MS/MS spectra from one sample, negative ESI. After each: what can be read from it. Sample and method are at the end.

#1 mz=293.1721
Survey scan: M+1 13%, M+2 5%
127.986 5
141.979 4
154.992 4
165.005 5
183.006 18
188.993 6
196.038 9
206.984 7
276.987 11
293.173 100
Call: Best ion formula, uncertain: C17H25O4-. This scan alone may not settle the call. Observed at 21.0 min. Energy setting: 21.

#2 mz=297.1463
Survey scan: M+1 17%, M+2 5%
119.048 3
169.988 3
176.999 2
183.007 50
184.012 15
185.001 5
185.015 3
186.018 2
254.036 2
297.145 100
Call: Formula candidates: C19H21O3- (score 0.19, explains 27%). Observed at 21.9 min. Energy setting: 21.

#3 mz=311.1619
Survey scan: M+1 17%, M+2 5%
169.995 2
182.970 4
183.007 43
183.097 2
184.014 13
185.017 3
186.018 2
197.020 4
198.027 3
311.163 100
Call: Formula candidates: C20H23O3- (score 0.32, explains 30%). Observed at 21.9 min. Energy setting: 22.

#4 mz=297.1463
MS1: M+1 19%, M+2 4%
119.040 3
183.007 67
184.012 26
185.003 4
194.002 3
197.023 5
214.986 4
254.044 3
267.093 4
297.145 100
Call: Best ion formula, uncertain: C19H21O3-. This scan alone may not settle the call. Observed at 22.0 min. Energy setting: 21.

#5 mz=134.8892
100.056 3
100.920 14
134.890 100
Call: Reads as inorganic or metal-containing ion. This scan alone may not settle the call. Observed at 19.9 min. Energy setting: 8.

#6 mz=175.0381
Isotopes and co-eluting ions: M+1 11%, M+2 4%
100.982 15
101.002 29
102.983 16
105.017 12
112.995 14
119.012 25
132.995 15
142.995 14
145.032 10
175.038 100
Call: Reads as calcium adduct ion (CaC4H11N2O3-). This scan alone may not settle the call. Observed at 21.5 min. Energy setting: 12.

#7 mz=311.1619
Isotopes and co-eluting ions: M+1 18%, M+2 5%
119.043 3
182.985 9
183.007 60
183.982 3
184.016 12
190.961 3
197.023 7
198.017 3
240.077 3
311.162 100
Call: Likely formula C20H24O3 ([M-H]-, ion C20H23O3-). This scan alone may not settle the call. Observed at 20.5 min. Energy setting: 22.

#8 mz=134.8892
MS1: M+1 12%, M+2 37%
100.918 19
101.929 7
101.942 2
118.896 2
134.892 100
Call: Reads as inorganic or metal-containing ion. This scan alone may not settle the call. Observed at 20.2 min. Energy setting: 8.

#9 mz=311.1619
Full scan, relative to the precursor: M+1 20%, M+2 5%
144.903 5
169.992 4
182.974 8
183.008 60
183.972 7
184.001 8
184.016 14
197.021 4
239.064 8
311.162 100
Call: Best ion formula, uncertain: C20H23O3-. This scan alone may not settle the call. Observed at 20.0 min. Energy setting: 22.

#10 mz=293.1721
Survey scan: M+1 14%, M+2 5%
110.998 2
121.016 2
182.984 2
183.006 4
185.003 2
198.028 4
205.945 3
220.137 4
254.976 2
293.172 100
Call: Best ion formula, uncertain: C17H25O4-. This scan alone may not settle the call. Observed at 21.5 min. Energy setting: 21.

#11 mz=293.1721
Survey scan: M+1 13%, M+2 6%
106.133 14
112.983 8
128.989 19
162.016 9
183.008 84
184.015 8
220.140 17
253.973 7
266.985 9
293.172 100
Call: Best ion formula, uncertain: C17H25O4-. This scan alone may not settle the call. Some main peaks are unassigned, so the spectrum may be mixed. Observed at 22.1 min. Energy setting: 21.

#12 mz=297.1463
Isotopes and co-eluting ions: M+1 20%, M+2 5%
119.049 5 C8H7O-
170.000 5
179.044 4
183.007 51
184.011 11
185.000 4
185.013 4
240.034 4
278.977 4
297.146 100 precursor
Call: Ion formula C19H21O3-; adduct and structure open. This scan alone may not settle the call. Observed at 21.1 min. Energy setting: 21.

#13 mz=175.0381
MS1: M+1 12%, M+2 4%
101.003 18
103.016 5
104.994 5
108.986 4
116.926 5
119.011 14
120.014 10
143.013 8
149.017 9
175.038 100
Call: Ion formula C10H7O3-; adduct and structure open. This scan alone may not settle the call. Observed at 20.8 min. Energy setting: 12.

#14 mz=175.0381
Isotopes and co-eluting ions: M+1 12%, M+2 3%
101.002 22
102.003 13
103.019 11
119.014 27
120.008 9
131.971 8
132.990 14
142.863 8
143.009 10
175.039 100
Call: Reads as calcium adduct ion (CaC4H11N2O3-). Observed at 20.2 min. Energy setting: 12.

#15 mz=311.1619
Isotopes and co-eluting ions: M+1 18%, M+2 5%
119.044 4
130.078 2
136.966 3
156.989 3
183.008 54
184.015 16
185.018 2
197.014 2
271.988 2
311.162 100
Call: Formula candidates: C20H23O3- (score 0.55, explains 42%). If right, neutral C20H24O3, [M-H]-. Observed at 21.0 min. Energy setting: 22.

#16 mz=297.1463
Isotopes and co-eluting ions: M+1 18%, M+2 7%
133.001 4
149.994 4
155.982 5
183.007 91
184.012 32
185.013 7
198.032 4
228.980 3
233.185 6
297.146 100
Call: Ion formula C19H21O3-; adduct and structure open. This scan alone may not settle the call. Observed at 21.5 min. Energy setting: 21.

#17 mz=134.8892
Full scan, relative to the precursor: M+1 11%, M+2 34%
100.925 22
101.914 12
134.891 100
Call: Reads as inorganic or metal-containing ion. This scan alone may not settle the call. Observed at 18.5 min. Energy setting: 8.

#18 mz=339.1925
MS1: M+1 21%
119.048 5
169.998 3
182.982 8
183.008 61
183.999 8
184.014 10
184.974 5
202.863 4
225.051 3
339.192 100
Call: Best ion formula, uncertain: C22H27O3-. This scan alone may not settle the call. Observed at 20.1 min. Energy setting: 25.

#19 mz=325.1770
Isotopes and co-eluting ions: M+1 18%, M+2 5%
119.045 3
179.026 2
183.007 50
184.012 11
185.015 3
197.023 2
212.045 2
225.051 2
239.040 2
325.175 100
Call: Reads as iron adduct ion (FeC12H33N2O4-). Observed at 21.9 min. Energy setting: 24.

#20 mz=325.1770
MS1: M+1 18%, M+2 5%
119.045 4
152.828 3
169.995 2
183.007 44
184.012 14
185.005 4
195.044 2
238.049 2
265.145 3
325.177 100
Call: Reads as iron adduct ion (FeC12H33N2O4-). Observed at 21.5 min. Energy setting: 24.

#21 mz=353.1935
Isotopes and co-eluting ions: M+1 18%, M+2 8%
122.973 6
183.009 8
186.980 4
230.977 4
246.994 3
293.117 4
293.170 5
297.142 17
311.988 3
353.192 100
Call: Best ion formula, uncertain: C19H29O6-. This ion alone may not settle the call. Observed at 21.5 min. Energy setting: 26.

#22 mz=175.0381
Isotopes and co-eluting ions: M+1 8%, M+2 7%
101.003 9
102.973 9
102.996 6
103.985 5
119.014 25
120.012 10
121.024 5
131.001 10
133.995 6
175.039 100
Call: Best ion formula, uncertain: C10H7O3-. This scan alone may not settle the call. Observed at 19.8 min. Energy setting: 12.

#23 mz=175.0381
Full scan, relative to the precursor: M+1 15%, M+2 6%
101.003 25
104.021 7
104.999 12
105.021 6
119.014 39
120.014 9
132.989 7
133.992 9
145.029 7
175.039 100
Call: Best ion formula, uncertain: C10H7O3-. This scan alone may not settle the call. Observed at 20.4 min. Energy setting: 12.

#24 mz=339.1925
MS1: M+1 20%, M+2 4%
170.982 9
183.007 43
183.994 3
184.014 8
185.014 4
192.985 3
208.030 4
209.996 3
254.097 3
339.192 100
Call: Best ion formula, uncertain: C22H27O3-. This scan alone may not settle the call. Observed at 20.6 min. Energy setting: 25.

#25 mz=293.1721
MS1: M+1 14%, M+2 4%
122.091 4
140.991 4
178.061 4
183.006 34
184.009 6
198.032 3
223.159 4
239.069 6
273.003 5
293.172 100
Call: Best ion formula, uncertain: C17H25O4-. This scan alone may not settle the call. Observed at 21.7 min. Energy setting: 21.

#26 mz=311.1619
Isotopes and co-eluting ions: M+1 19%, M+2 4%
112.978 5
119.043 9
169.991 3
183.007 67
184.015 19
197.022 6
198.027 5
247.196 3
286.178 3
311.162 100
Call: Formula candidates: C20H23O3- (score 0.41, explains 38%). Observed at 21.2 min. Energy setting: 22.

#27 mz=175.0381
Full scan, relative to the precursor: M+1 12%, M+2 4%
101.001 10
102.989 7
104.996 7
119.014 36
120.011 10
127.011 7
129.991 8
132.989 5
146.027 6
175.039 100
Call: Reads as calcium adduct ion (CaC4H11N2O3-). This scan alone may not settle the call. Observed at 21.0 min. Energy setting: 12.

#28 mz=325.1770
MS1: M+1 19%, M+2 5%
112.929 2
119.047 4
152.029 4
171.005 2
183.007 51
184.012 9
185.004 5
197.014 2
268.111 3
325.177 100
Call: Reads as iron adduct ion (FeC12H33N2O4-). Observed at 21.1 min. Energy setting: 24.

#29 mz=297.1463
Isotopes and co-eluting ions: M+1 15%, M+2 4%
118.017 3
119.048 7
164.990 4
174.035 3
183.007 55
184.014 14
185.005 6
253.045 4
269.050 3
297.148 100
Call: Best ion formula, uncertain: C19H21O3-. This scan alone may not settle the call. Observed at 21.3 min. Energy setting: 21.

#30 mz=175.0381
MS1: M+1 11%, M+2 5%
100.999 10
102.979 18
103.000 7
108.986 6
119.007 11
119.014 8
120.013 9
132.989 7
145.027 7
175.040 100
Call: Reads as calcium adduct ion (CaC4H11N2O3-). This scan alone may not settle the call. Observed at 21.9 min. Energy setting: 12.

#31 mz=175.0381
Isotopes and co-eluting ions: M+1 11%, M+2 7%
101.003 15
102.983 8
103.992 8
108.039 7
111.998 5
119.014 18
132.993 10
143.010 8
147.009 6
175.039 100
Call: Reads as calcium adduct ion (CaC4H11N2O3-). Observed at 21.1 min. Energy setting: 12.

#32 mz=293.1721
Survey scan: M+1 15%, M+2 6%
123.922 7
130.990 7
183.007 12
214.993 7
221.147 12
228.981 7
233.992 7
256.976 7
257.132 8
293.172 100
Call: Best ion formula, uncertain: C17H25O4-. This scan alone may not settle the call. Observed at 20.8 min. Energy setting: 21.

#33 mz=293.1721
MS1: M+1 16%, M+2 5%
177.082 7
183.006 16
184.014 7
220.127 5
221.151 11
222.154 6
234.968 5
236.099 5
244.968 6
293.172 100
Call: Best ion formula, uncertain: C17H25O4-. This scan alone may not settle the call. Observed at 21.2 min. Energy setting: 21.

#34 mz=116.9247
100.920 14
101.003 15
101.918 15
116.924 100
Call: Reads as inorganic or metal-containing ion. Observed at 17.8 min. Energy setting: 7.

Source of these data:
Organism or sample type: Homo sapiens
Instrument: Agilent 6550 QTOF
Preparation in this study: Chloroform-methanol (2:1) extraction split into aqueous and organic fractions, reconstituted in methanol-water with reserpine internal standard; HILIC and RPLC on Agilent 6550 Q-TOF, positive and negative ionization.
Material: follicular fluid
Method: HILIC negative mode
This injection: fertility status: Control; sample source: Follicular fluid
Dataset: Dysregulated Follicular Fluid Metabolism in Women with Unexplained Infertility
